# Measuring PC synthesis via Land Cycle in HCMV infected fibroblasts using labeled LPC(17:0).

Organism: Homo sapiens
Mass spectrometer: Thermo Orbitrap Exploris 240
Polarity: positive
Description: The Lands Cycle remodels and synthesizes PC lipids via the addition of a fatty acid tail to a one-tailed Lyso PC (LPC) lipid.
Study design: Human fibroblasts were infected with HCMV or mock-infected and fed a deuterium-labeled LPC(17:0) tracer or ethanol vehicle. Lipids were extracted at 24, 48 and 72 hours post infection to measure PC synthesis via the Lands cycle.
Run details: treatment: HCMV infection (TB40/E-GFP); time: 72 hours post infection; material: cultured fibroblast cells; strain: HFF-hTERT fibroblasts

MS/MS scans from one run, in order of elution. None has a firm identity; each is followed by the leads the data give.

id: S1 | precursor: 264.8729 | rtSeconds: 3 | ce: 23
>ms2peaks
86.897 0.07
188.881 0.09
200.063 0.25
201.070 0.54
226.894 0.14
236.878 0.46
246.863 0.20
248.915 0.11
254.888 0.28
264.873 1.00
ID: Likely inorganic or metal-containing ion.

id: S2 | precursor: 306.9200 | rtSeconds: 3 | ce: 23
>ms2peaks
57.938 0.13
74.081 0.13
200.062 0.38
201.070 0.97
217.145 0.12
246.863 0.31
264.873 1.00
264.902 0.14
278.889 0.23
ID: Mass differences fit C2H4 to 278.889, C3H6 to 264.873.

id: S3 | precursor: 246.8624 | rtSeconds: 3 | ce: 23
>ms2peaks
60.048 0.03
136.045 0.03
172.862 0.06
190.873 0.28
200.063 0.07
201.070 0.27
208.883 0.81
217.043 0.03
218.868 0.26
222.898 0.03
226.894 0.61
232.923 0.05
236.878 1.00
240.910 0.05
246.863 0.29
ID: Likely inorganic or metal-containing ion.

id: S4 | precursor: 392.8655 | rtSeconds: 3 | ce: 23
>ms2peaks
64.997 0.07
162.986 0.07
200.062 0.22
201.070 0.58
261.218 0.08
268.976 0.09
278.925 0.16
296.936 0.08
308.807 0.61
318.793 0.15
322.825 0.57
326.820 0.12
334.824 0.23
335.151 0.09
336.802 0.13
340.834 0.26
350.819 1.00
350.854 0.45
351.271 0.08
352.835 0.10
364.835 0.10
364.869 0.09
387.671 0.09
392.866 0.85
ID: Likely inorganic or metal-containing ion.

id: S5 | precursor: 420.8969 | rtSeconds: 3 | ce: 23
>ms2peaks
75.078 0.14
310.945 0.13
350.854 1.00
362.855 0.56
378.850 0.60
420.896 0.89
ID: Likely inorganic or metal-containing ion.

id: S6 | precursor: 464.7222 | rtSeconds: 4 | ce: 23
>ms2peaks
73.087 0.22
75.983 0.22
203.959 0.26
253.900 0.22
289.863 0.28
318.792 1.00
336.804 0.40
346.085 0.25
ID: Likely inorganic or metal-containing ion.

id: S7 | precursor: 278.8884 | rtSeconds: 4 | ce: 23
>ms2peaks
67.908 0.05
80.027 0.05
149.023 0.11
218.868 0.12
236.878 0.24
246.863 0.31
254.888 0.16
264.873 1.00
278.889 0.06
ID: Likely inorganic or metal-containing ion.

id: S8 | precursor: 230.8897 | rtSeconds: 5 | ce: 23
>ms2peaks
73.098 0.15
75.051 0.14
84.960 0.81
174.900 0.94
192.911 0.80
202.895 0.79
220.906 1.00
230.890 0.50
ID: Likely inorganic or metal-containing ion.

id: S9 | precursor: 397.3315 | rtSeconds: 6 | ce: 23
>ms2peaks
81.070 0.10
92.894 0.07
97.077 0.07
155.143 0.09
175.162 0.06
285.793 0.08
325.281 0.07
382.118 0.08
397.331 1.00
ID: Tentative composition C24H45O4+. Possibly formed in the source.

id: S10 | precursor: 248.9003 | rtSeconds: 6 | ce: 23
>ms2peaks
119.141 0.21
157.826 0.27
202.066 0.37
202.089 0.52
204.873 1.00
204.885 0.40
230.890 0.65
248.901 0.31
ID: Likely inorganic or metal-containing ion.

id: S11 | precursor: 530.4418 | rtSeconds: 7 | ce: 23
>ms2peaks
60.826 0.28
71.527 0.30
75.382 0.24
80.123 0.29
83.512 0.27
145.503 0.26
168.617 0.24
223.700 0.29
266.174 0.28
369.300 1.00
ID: The ion is C30H60NO6+. Much of the strong signal is not assigned to this ion.

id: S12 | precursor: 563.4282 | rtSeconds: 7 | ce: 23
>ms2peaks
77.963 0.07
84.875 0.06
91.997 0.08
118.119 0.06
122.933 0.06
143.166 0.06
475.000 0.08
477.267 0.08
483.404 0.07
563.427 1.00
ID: Tentative composition C32H60NaO6+. This ion alone may not settle the call.

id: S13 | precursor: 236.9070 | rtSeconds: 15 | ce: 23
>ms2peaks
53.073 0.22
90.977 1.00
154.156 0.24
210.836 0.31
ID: Likely inorganic or metal-containing ion.

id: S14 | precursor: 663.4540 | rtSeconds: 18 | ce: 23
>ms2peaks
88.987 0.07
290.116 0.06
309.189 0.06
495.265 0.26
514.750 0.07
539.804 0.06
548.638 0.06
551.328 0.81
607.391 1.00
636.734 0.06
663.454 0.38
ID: Likely Tris(2,4-di-tert-butylphenyl)phosphate, CC(C)(C)c1ccc(OP(=O)(Oc2ccc(C(C)(C)C)cc2C(C)(C)C)Oc2ccc(C(C)(C)C)cc2C(C)(C)C)c(C(C)(C)C)c1 (C42H63O4P, [M+H]+). Class: Organic phosphoric acids and derivatives.
Possible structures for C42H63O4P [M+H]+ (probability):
Tris(2,4-di-tert-butylphenyl)phosphate, CC(C)(C)c1ccc(OP(=O)(Oc2ccc(C(C)(C)C)cc2C(C)(C)C)Oc2ccc(C(C)(C)C)cc2C(C)(C)C)c(C(C)(C)C)c1: 76%
not listed: 24%
Peak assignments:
495.265: C30H40O4P+
551.328: C34H48O4P+
607.391: C38H56O4P+ loss of C4H8
663.454: C42H64O4P+ (precursor)

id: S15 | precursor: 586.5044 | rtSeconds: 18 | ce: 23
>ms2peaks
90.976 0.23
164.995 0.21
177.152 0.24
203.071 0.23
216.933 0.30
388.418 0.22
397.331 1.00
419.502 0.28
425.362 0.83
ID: Tentative composition C34H68NO6+. Class: Glycerolipids.
Peak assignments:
177.152: C12H19N+•
397.331: C24H45O4+
425.362: C26H49O4+

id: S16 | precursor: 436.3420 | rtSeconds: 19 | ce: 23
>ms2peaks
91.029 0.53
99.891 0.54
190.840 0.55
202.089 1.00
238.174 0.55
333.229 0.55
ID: Tentative composition C26H46NO4+. Much of the strong signal is not assigned to this ion. The spectrum may be mixed.

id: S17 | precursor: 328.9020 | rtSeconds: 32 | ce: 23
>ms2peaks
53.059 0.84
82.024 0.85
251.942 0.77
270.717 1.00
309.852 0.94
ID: Likely inorganic or metal-containing ion.

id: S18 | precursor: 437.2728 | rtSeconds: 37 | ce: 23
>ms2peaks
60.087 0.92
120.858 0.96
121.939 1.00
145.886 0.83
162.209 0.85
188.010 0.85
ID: Tentative composition C24H38NO6+. What was isolated is the M+1 isotope of that ion.

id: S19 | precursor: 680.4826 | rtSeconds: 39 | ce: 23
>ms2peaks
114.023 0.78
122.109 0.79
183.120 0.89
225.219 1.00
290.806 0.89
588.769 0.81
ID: Tentative composition C42H67NO4P+. This ion alone may not settle the call. Much of the strong signal is not assigned to this ion.
